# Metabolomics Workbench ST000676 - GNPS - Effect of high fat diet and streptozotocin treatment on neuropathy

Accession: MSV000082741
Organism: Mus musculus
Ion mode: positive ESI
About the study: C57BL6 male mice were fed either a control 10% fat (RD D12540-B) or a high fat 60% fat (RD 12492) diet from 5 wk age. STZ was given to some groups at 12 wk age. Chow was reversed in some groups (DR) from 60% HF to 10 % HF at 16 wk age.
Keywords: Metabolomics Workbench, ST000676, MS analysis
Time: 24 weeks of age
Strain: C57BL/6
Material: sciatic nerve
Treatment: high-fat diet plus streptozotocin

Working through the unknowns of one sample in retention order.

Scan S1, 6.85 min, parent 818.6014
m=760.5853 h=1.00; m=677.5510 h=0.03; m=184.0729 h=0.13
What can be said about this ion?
Ion formula probably C48H85NO7P+. A better scan would help confirm this. Some main peaks are unassigned, so the spectrum may be mixed.

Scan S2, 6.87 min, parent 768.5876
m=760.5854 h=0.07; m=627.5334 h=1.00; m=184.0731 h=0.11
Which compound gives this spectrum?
Ion C44H83NO7P+, likely [M+H]+ of C44H82NO7P; structure open. (p = 0.75).
Assigned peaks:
- m/z 627.5334 C41H71O4+ loss of C3H12NO3P
- m/z 184.0731 C5H15NO4P+

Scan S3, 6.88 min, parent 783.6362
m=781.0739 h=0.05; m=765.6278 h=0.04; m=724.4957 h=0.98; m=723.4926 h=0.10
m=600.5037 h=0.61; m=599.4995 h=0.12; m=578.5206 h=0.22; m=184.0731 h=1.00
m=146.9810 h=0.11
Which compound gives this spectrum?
Ion C45H88N2O6P+, likely [M+H]+ of C45H87N2O6P; structure open.

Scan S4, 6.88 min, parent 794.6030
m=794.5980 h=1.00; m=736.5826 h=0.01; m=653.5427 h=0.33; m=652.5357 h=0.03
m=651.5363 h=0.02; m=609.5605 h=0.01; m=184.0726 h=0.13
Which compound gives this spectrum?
Ion C46H85NO7P+, likely [M+H]+ of C46H84NO7P; structure open. (p = 0.78).
Assigned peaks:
- m/z 794.5980 precursor
- m/z 651.5363 C43H71O4+ loss of C3H14NO3P
- m/z 184.0726 C5H15NO4P+

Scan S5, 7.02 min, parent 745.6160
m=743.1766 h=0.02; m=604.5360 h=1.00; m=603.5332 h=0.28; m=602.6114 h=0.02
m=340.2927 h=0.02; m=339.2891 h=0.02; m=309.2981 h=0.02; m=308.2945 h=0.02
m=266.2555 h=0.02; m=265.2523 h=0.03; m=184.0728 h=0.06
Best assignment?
Ion formula probably C42H86N2O6P+.

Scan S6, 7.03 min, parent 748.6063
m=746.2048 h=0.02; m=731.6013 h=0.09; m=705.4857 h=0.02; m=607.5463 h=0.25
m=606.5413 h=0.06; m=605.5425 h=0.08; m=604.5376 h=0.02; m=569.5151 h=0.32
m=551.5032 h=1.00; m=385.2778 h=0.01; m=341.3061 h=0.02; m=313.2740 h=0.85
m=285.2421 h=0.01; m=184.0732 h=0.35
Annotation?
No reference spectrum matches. Ranked ion formulas (unconfirmed): C45H82NO7+, score 0.53. Top candidate: [M+H]+ of C45H81NO7. Assuming C45H82NO7+: fragment formulas: 607.5463 C42H71O2+, 606.5413 C38H72NO4+, 551.5032 C35H67O4+, 313.2740 C19H37O3+.

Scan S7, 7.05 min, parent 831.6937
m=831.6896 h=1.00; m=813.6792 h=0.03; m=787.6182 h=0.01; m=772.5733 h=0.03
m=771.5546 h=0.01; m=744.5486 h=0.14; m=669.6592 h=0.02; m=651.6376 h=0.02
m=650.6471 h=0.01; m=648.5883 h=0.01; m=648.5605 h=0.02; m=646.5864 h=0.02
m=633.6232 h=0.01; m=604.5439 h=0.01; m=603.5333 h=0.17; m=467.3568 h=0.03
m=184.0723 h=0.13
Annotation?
Ion formula probably C47H96N2O7P+. (p = 0.63).
Assigned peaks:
- m/z 831.6896 precursor
- m/z 813.6792 C47H94N2O6P+ loss of H2O
- m/z 651.6376 C41H83N2O3+ loss of C6H13O4P
- m/z 648.5883 C41H78NO4+ loss of C6H18NO3P
- m/z 646.5864 C38H81NO4P+ loss of C9H15NO3
- m/z 467.3568 C23H52N2O5P+
- m/z 184.0723 C5H15NO4P+

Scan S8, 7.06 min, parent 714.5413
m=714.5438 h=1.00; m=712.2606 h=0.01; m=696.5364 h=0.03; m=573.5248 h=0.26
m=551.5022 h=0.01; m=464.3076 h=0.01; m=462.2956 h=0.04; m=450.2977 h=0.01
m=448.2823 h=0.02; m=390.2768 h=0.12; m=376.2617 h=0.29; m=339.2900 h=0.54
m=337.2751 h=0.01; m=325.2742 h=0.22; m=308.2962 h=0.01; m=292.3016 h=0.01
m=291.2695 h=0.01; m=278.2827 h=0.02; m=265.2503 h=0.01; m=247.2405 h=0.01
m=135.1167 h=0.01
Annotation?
Ion formula probably C40H77NO7P+.
Assigned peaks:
- m/z 714.5438 precursor
- m/z 573.5248 C38H69O3+ loss of C2H8NO4P
- m/z 462.2956 C23H45NO6P+
- m/z 339.2900 C21H39O3+
- m/z 325.2742 C20H37O3+

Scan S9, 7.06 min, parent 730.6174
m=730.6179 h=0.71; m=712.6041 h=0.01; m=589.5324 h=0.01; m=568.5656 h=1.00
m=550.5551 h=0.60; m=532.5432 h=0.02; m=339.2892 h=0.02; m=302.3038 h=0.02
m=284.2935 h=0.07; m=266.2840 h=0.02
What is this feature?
Likely the lipid HexCer 36:0;O2 (C42H83NO8, [M+H]+). (p = 0.81).
Assigned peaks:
- m/z 730.6179 precursor
- m/z 568.5656 C36H74NO3+ loss of C6H10O5
- m/z 550.5551 C36H72NO2+ loss of C6H12O6
- m/z 284.2935 C18H38NO+

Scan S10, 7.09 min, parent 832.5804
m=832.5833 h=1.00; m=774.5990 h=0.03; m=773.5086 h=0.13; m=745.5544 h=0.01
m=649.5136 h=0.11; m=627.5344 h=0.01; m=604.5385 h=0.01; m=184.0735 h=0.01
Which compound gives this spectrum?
Ion C46H84NNaO8P+, likely [M+Na]+ of C46H84NO8P; structure open. A better scan would help confirm this. (p = 0.71).
Assigned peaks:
- m/z 832.5833 precursor
- m/z 773.5086 C43H75NaO8P+ loss of C3H9N

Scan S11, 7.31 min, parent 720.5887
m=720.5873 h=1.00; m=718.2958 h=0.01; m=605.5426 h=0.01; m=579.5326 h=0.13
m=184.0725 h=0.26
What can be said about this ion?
Ion C40H83NO7P+, likely [M+H]+ of C40H82NO7P; structure open. (p = 0.78).
Assigned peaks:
- m/z 720.5873 precursor
- m/z 579.5326 C37H71O4+ loss of C3H12NO3P
- m/z 184.0725 C5H15NO4P+

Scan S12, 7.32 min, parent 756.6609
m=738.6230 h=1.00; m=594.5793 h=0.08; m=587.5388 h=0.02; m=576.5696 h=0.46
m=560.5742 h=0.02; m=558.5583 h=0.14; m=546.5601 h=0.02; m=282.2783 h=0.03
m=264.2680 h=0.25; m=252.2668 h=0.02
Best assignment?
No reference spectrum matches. Ranked ion formulas (unconfirmed): C45H91NO5P+, score 0.24.

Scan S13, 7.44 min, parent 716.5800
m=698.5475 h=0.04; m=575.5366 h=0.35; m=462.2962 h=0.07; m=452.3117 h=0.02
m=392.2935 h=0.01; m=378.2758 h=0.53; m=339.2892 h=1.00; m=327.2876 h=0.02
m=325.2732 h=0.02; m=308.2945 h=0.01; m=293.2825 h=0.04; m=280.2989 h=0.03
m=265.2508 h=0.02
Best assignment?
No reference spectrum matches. Ranked ion formulas (unconfirmed): C44H78NO6+, score 0.47.

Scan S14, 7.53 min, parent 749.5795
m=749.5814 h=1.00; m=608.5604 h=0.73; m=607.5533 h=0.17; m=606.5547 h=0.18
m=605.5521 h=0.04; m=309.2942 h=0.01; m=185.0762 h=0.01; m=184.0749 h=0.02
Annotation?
Ion formula probably C43H83NaO6P+. Another ion of the same compound would help confirm this. (p = 0.57)

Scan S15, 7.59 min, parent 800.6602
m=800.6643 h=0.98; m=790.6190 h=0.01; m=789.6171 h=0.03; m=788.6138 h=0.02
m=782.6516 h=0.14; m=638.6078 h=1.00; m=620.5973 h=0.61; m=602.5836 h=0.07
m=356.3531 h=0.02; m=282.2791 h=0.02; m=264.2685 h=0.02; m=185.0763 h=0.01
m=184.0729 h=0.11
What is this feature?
Likely the lipid HexCer 40:1;O3 (C46H89NO9, [M+H]+). (p = 0.88).
Assigned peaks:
- m/z 800.6643 precursor
- m/z 782.6516 C46H88NO8+ loss of H2O
- m/z 638.6078 C40H80NO4+ loss of C6H10O5
- m/z 620.5973 C40H78NO3+ loss of C6H12O6
- m/z 602.5836 C40H76NO2+ loss of C6H14O7
- m/z 184.0729 C9H12O4+•

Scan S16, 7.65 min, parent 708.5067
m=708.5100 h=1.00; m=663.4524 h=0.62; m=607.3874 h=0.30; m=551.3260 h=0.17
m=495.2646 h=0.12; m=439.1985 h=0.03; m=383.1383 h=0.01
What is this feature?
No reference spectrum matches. Ranked ion formulas (unconfirmed): C42H72NNaO4P+, score 0.08.

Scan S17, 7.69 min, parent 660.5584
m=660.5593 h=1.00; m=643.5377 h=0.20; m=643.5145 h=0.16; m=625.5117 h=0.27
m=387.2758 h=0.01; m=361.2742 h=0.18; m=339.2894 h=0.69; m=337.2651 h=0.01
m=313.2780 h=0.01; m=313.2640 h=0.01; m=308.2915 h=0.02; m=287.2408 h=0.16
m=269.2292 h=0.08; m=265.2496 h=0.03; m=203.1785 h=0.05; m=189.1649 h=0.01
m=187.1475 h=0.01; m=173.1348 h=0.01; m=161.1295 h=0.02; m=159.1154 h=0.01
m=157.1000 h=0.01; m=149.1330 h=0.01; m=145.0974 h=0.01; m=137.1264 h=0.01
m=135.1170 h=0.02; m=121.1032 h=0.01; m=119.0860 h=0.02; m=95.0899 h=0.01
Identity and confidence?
Composition C41H74NO5+; not identified further. A better scan would help confirm this.

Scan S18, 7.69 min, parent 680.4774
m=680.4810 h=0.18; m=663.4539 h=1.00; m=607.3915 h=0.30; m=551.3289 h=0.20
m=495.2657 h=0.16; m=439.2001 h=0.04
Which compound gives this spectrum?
[M+NH4]+ of C42H63O4P, probably Tris(2,4-di-tert-butylphenyl)phosphate, CC(C)(C)c1ccc(OP(=O)(Oc2ccc(C(C)(C)C)cc2C(C)(C)C)Oc2ccc(C(C)(C)C)cc2C(C)(C)C)c(C(C)(C)C)c1. (p = 0.73).
Assigned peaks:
- m/z 680.4810 precursor
- m/z 663.4539 C42H64O4P+ loss of NH3
- m/z 607.3915 C38H56O4P+ loss of C4H11N
- m/z 551.3289 C34H48O4P+ loss of C8H19N
- m/z 495.2657 C30H40O4P+ loss of C12H27N
- m/z 439.2001 C26H32O4P+
Candidates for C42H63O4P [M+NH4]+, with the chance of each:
- Tris(2,4-di-tert-butylphenyl)phosphate, CC(C)(C)c1ccc(OP(=O)(Oc2ccc(C(C)(C)C)cc2C(C)(C)C)Oc2ccc(C(C)(C)C)cc2C(C)(C)C)c(C(C)(C)C)c1: 73%
- tris(3,5-ditert-butylphenyl) phosphate, CC(C)(C)c1cc(OP(=O)(Oc2cc(C(C)(C)C)cc(C(C)(C)C)c2)Oc2cc(C(C)(C)C)cc(C(C)(C)C)c2)cc(C(C)(C)C)c1: 4%
- something else: 23%

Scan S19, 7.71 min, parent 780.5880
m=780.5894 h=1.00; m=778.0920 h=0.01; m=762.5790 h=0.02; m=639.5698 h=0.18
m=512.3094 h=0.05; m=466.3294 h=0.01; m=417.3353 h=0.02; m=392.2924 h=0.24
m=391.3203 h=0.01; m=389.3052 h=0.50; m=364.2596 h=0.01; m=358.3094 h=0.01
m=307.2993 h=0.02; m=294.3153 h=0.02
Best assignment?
Tentatively the lipid PE O-40:5 (C45H82NO7P, [M+H]+). (p = 0.52).
Assigned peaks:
- m/z 780.5894 precursor
- m/z 762.5790 C45H81NO6P+ loss of H2O
- m/z 639.5698 C43H75O3+ loss of C2H8NO4P
- m/z 512.3094 C27H47NO6P+
- m/z 389.3052 C25H41O3+
